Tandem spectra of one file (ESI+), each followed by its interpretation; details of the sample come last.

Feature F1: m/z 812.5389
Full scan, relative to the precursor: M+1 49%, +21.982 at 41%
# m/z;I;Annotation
184.0721;100;C5H15NO4P+
794.5279;5;C44H77NO9P+ (H2O lost)
What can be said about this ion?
The ion is C44H79NO10P+. Likely class: Glycerophospholipids. A better scan would help confirm this. Confidence 0.95. Retention time: 5.2 min. CE 27.

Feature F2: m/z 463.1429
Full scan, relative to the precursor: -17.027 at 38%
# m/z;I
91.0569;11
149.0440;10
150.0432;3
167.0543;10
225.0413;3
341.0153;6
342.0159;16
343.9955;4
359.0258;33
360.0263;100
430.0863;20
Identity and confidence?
Reads as siloxane background ion. A better scan would help confirm this. Confidence 0.93. Retention time: 5.2 min. CE 27.

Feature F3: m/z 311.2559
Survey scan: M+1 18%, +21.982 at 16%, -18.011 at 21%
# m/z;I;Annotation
79.0537;13;C6H7+
81.0694;42;C6H9+
83.0848;8;C6H11+
93.0692;18;C7H9+
95.0850;61;C7H11+
97.1008;19;C7H13+
99.0797;17;C6H11O+
107.0849;23;C8H11+
109.1005;31;C8H13+
119.0848;9;C9H11+
121.1004;30;C9H13+
123.1158;13;C9H15+
125.0952;14;C8H13O+
127.1107;7;C8H15O+
133.1002;6;C10H13+
135.0430;15;
135.1161;26;C10H15+
137.1317;11;C10H17+
145.0999;6;C11H13+
147.1160;20;C11H15+
149.1313;10;C11H17+
153.0535;9;
153.1267;8;C10H17O+
159.1157;11;C12H15+
161.0949;7;C11H13O+
163.1470;7;C12H19+
165.1263;7;C11H17O+
169.1211;22;C10H17O2+
173.1311;10;
209.1159;100;
233.2250;11;C17H29+ (C2H6O3 lost)
237.1104;51;
243.2096;9;C18H27+ (CH8O3 lost)
261.2191;13;C18H29O+ (CH6O2 lost)
279.2302;14;C18H31O2+ (CH4O lost)
293.2092;18;
What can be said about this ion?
The ion is C19H35O3+. Confidence 0.99. Retention time: 5.2 min. CE 27.

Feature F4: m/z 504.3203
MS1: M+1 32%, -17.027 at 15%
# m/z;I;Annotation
319.1075;7;C17H20O4P+
341.3026;8;
375.1694;100;C21H28O4P+
431.2315;54;C25H36O4P+ (C4H11N lost)
443.2498;14;
461.2607;67;
487.2940;20;C29H44O4P+ (NH3 lost)
What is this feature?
[M+NH4]+ of C29H43O4P; best candidate, uncertain: CC(C)(C)c1cc2c(c(C(C)(C)C)c1)OP(=O)(O)Oc1c(cc(C(C)(C)C)cc1C(C)(C)C)C2. Confidence 0.54. Retention time: 5.2 min. CE 27.
Candidates for C29H43O4P [M+NH4]+, with the chance of each: CC(C)(C)c1cc2c(c(C(C)(C)C)c1)OP(=O)(O)Oc1c(cc(C(C)(C)C)cc1C(C)(C)C)C2 54% | COP1(=O)Oc2c(cc(C(C)(C)C)cc2C(C)(C)C)-c2cc(C(C)(C)C)cc(C(C)(C)C)c2O1 6% | something else 40%

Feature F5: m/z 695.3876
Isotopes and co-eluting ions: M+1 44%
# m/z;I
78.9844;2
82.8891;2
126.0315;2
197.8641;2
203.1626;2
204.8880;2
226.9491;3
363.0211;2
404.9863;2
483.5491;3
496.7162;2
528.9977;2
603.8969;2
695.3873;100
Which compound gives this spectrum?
Ion formula probably C39H60KO8+. This ion alone may not settle the call. Retention time: 5.2 min. CE 27.

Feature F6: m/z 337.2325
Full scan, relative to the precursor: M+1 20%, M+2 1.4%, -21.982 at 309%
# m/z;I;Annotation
80.9473;2;
86.9286;2;
93.0693;3;C7H9+
95.0849;6;C7H11+
99.8943;2;
101.1214;2;
107.0846;3;C8H11+
109.1004;4;C8H13+
121.1004;5;C9H13+
121.1115;2;
204.1261;2;
207.1730;14;
305.2457;4;
319.8040;2;
337.2325;100;C18H34NaO4+ (precursor)
What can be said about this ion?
Likely Dibutyl sebacate, CCCCOC(=O)CCCCCCCCC(=O)OCCCC (C18H34O4, [M+Na]+). Likely class: Fatty Acyls. This ion alone may not settle the call. Confidence 0.83. Retention time: 5.2 min. CE 27.

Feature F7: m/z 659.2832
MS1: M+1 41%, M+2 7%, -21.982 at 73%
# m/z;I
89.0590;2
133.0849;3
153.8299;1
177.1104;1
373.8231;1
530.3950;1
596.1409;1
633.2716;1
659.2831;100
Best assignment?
Low-mass fragments fit 89.0590 C4H9O2+. No confident formula. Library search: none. Retention time: 5.2 min. CE 27.

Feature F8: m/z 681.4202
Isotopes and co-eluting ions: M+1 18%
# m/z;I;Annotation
106.9422;2;
148.8171;2;
148.8271;2;
148.8391;3;
148.8487;3;
148.8585;1;
148.8609;1;
348.3902;2;
371.6949;2;
431.3484;2;
456.0862;1;
475.2166;2;
495.2631;4;
496.2659;9;
551.3239;4;
552.3275;13;
573.6354;2;
605.7818;2;
607.3830;2;
608.3905;10;C35H55NNaO6+ (CH3N3O lost)
664.4537;5;
681.4200;100;C36H58N4NaO7+ (precursor)
Best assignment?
Ion formula probably C36H58N4NaO7+. This spectrum alone may not be enough to confirm it. Confidence 0.61. Retention time: 5.2 min. CE 27.
Candidates for C36H58N4O7 [M+Na]+, with the chance of each: Fusaristatin A, C=C1NC(=O)C(C)C(CCC(C)C(=O)C=CC(C)=CCCC(C)CCCCCC)OC(=O)C(CCC(N)=O)NC(=O)C(C)CNC1=O 27% | something else 73%

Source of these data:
Organism or sample type: Helicoverpa armigera
Mass spectrometer: Thermo Fusion Tribrid Orbitrap
Method: positive mode
Medium: artificial diet
Treatment: artificial diet (control)
Time: mid response (12-24 h)
Material: whole larvae
This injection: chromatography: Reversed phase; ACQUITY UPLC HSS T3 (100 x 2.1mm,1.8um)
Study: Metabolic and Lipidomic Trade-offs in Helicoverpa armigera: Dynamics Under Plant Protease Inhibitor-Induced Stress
